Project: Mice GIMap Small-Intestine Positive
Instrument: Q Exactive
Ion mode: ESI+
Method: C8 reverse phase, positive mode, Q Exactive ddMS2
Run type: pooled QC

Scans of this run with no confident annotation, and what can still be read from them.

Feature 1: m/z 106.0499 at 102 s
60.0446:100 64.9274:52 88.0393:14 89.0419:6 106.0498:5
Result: Ion formula probably C3H8NO3+. Possibly formed in the source. Confidence 0.88.
Fragment ions: m/z 60.0446 C2H6NO+ loss of CH2O2; m/z 88.0393 C3H6NO2+ loss of H2O; m/z 106.0498 C3H8NO3+ precursor

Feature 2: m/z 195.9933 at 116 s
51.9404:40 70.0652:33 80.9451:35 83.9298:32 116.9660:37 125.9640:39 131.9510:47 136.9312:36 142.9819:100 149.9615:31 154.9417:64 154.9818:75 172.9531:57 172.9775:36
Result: Reads as inorganic or metal-containing ion. Confidence 0.80.

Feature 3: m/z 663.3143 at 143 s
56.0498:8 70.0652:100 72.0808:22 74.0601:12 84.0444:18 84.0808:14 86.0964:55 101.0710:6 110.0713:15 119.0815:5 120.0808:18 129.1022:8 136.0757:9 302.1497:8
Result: Low-mass fragments fit 136.0757 C8H10NO+, 129.1022 C6H13N2O+, 120.0808 C8H10N+, 110.0713 C5H8N3+, 101.0710 C4H9N2O+, 86.0964 C5H12N+, 84.0808 C5H10N+, 84.0444 C4H6NO+, 74.0601 C3H8NO+, 72.0808 C4H10N+, 70.0652 C4H8N+, 56.0498 C3H6N+. Commonly read as 120.0808 (phenylalanine immonium), 86.0964 (leucine or isoleucine immonium), 84.0444 (glutamate or glutamine fragment), though other structures fit.

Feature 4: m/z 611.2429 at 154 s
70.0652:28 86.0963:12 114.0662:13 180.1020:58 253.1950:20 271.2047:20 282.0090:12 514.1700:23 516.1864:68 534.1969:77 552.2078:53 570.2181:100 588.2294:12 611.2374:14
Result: Low-mass fragments fit 114.0662 C4H8N3O+, 86.0963 C5H12N+, 70.0652 C4H8N+. Commonly read as 70.0652 (proline immonium), though other structures fit.

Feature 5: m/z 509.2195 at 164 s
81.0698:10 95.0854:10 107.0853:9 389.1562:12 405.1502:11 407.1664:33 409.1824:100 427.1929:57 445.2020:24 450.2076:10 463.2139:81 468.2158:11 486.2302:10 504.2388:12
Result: Mass differences fit CH2O2 to 463.2139. Low-mass fragments fit 107.0853 C8H11+, 95.0854 C7H11+, 81.0698 C6H9+.

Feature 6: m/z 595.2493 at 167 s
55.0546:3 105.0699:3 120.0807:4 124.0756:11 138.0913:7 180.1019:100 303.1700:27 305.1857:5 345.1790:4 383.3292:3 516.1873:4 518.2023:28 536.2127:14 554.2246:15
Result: Ranked ion formulas (unconfirmed): C28H39N2O12+ (97% of fragment height). Under C28H39N2O12+: fragments: 554.2246 C26H36NO12+, 536.2127 C26H34NO11+, 518.2023 C26H32NO10+, 305.1857 C17H25N2O3+, 303.1700 C17H23N2O3+, 180.1019 C10H14NO2+, 138.0913 C8H12NO+, 124.0756 C7H10NO+.

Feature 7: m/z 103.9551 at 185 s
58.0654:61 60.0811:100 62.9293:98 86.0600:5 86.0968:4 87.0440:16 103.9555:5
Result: No annotation.

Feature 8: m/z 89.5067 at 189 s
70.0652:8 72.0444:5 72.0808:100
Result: No confident match or formula.

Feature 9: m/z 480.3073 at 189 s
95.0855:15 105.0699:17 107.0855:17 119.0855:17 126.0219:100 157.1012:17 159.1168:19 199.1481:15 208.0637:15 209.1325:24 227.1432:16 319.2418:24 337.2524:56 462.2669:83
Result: Ion formula probably C23H47NO7P+. Class: Glycerophospholipids. Confidence 0.78.
Fragment ions: m/z 95.0855 C7H11+; m/z 105.0699 C8H9+; m/z 107.0855 C8H11+; m/z 119.0855 C9H11+; m/z 157.1012 C12H13+; m/z 159.1168 C12H15+; m/z 199.1481 C15H19+; m/z 209.1325 C16H17+; m/z 227.1432 C16H19O+

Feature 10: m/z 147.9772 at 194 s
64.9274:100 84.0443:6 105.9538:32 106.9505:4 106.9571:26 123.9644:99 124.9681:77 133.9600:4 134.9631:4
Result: Reads as inorganic or metal-containing ion. Confidence 0.80.

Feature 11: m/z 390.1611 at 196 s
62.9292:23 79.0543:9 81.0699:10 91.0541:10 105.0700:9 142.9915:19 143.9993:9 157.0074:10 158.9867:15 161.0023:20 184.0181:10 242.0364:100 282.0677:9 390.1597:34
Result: Low-mass fragments fit 105.0700 C8H9+, 91.0541 C7H7+, 81.0699 C6H9+, 79.0543 C6H7+.

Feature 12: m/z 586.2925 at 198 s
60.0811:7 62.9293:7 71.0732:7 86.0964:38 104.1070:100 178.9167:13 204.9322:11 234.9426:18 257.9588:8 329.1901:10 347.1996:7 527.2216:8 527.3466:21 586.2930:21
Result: Low-mass fragments fit 104.1070 C5H14NO+, 86.0964 C5H12N+, 60.0811 C3H10N+. Commonly read as 104.1070 (choline), 86.0964 (leucine or isoleucine immonium), though other structures fit.

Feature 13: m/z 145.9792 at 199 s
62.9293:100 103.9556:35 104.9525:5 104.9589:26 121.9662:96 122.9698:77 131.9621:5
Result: Reads as inorganic or metal-containing ion. Confidence 0.80.

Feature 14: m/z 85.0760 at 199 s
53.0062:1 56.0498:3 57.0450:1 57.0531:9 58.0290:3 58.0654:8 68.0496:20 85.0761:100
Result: Mass differences fit NH3 to 68.0496, HCN to 58.0654. Low-mass fragments fit 68.0496 C4H6N+, 58.0654 C3H8N+, 57.0450 C2H5N2+, 56.0498 C3H6N+.

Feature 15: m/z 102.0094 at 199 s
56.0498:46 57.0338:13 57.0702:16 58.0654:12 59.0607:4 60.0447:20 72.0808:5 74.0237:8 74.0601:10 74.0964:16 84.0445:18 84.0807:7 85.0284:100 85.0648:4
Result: Unknown.
